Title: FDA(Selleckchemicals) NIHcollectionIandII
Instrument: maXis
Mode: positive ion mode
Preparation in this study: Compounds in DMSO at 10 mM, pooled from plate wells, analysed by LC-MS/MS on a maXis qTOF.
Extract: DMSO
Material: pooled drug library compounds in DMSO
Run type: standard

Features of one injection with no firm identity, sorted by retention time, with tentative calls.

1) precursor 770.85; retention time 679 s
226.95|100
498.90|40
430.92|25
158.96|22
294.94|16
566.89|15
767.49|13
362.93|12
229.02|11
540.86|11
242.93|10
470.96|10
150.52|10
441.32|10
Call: Reads as salt cluster ion (C11H7O18F6Na10+). A better scan would help confirm this. Estimated probability 0.83.

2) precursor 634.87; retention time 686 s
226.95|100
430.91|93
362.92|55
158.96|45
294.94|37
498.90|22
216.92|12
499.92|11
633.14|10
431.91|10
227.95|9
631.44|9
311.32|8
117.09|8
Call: Likely inorganic or metal-containing ion. A better scan would help confirm this. Estimated probability 0.74.

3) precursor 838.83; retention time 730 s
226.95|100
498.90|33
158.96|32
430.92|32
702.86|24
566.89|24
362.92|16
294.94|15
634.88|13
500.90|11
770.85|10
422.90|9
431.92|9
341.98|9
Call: Reads as salt cluster ion (C12H8O20F6Na11+). A better scan would help confirm this. Estimated probability 0.68.

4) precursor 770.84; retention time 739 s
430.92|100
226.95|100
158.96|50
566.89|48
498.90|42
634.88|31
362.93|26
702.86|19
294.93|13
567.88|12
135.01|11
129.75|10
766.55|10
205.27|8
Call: Reads as salt cluster ion (C11H7O18F6Na10+). A better scan would help confirm this. Estimated probability 0.67.
